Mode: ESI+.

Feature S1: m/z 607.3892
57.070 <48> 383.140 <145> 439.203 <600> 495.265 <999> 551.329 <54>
C38H56O4P+; most likely C38H55O4P as [M+H]+. No structure assigned. Confidence 0.88. RT 1468 s.
Fragment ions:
- 551.329: C34H48O4P+ (loss of C4H8)
- 495.265: C30H40O4P+ (loss of C8H16)
- 439.203: C26H32O4P+ (loss of C12H24)
- 383.140: C22H24O4P+
- 57.070: C4H9+
Candidates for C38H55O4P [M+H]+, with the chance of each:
- CC(C)(C)c1ccc(OP(=O)(Oc2ccc(C(C)(C)C)cc2C(C)(C)C)Oc2ccc(C(C)(C)C)cc2C(C)(C)C)cc1 (in silico) (0.16)
- (2-tert-butylphenyl) bis(2,4-ditert-butylphenyl) phosphate, CC(C)(C)c1ccc(OP(=O)(Oc2ccccc2C(C)(C)C)Oc2ccc(C(C)(C)C)cc2C(C)(C)C)c(C(C)(C)C)c1 (0.04)
- other (0.80)

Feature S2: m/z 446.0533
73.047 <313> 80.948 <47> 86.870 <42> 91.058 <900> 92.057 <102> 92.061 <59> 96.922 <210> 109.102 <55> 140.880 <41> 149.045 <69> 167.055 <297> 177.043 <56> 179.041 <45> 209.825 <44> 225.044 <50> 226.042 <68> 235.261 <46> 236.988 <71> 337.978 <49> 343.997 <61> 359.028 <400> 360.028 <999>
Low-mass fragments fit 149.045 C5H9O5+, 109.102 C8H13+. RT 1468 s.

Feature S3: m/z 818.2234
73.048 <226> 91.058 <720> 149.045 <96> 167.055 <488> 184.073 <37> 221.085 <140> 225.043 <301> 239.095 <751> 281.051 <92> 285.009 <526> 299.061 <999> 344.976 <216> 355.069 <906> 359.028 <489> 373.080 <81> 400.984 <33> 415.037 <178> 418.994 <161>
Likely siloxane background ion. Confidence 0.95. RT 1498 s.

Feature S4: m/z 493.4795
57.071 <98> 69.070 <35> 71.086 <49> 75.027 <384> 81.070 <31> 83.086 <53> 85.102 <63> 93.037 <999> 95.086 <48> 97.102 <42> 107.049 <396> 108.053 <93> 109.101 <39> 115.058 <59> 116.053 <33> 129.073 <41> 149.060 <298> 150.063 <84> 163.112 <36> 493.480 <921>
Low-mass fragments fit 107.049 C7H7O+, 85.102 C6H13+, 83.086 C6H11+, 57.071 C4H9+. RT 1488 s.

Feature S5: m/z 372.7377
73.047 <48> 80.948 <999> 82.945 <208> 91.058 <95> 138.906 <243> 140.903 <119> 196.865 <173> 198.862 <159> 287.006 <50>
Likely inorganic or metal-containing ion. Confidence 0.80. RT 1471 s.

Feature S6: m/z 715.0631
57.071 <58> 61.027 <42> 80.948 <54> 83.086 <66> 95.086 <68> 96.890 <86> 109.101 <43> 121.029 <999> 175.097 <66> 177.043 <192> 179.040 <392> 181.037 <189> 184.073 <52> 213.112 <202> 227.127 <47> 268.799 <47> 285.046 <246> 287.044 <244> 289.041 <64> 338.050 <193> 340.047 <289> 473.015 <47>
Low-mass fragments fit 95.086 C7H11+, 83.086 C6H11+, 57.071 C4H9+. RT 1484 s.

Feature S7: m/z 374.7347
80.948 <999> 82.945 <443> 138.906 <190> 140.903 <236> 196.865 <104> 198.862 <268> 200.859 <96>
Likely inorganic or metal-containing ion. Confidence 0.80. RT 1491 s.

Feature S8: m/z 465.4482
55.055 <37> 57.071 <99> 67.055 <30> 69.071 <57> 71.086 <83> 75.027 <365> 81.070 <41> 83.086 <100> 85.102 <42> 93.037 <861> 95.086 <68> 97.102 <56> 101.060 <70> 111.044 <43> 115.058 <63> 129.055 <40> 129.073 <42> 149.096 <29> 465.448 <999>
Low-mass fragments fit 111.044 C6H7O2+, 101.060 C5H9O2+, 97.102 C7H13+, 95.086 C7H11+, 83.086 C6H11+, 71.086 C5H11+, 69.071 C5H9+, 57.071 C4H9+. RT 1498 s.

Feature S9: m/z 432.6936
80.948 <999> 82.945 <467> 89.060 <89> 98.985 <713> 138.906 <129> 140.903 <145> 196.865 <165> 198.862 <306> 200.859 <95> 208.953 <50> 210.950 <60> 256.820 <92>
Likely inorganic or metal-containing ion. Confidence 0.80. RT 1495 s.

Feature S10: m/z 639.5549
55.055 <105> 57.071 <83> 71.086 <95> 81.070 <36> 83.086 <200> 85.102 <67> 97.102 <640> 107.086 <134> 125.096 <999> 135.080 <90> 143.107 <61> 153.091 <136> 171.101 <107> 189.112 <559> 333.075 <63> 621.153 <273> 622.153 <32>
Tentative composition C39H75O6+. Confidence 0.79. RT 1497 s.
Fragment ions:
- 189.112: C9H17O4+
- 171.101: C9H15O3+
- 153.091: C9H13O2+
- 143.107: C8H15O2+
- 135.080: C9H11O+
- 125.096: C8H13O+
- 107.086: C8H11+
- 97.102: C7H13+
- 85.102: C6H13+
- 83.086: C6H11+
- 71.086: C5H11+
- 57.071: C4H9+
- 55.055: C4H7+
Candidates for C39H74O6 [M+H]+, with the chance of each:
- 2-octadecanoyloxycarbonyloxyethyl octadecanoate, CCCCCCCCCCCCCCCCCC(=O)OCCOC(=O)OC(=O)CCCCCCCCCCCCCCCCC (0.07)
- other (0.93)

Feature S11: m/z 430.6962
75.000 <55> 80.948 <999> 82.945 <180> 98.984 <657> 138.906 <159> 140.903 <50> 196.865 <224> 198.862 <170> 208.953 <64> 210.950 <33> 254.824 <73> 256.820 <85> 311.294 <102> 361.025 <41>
Likely inorganic or metal-containing ion. Confidence 0.80. RT 1488 s.

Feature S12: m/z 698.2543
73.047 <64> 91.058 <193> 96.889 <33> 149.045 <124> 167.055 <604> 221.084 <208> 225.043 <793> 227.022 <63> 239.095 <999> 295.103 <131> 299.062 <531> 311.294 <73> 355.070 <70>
Likely siloxane background ion. Confidence 0.95. RT 1497 s.

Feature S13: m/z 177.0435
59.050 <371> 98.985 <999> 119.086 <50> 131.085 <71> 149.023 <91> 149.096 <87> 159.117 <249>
Low-mass fragments fit 59.050 C3H7O+. RT 1491 s.

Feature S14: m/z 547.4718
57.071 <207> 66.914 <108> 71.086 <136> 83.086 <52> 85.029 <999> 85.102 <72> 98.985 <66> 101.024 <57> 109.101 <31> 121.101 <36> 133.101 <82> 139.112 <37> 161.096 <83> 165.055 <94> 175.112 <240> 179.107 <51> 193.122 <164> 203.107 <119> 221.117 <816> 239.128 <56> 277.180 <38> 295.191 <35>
Ion formula C35H63O4+; adduct and structure open. Likely class: Glycerolipids. This scan alone may not settle the call. Confidence 0.90. RT 1468 s.
Fragment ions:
- 239.128: C13H19O4+
- 221.117: C13H17O3+
- 203.107: C13H15O2+
- 193.122: C12H17O2+
- 179.107: C11H15O2+
- 175.112: C12H15O+
- 165.055: C9H9O3+
- 161.096: C11H13O+
- 133.101: C10H13+
- 101.024: C4H5O3+
- 85.102: C6H13+
- 85.029: C4H5O2+
- 83.086: C6H11+
- 71.086: C5H11+
- 57.071: C4H9+

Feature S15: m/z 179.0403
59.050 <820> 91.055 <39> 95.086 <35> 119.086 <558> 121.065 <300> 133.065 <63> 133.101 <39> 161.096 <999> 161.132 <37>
Not annotated. RT 1478 s.

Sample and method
Mass spectrometer: Q Exactive
Run type: blank
Data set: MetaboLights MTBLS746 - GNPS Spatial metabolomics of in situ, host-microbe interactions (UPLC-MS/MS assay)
Keywords: GNPS Metabolomics MetaboLights
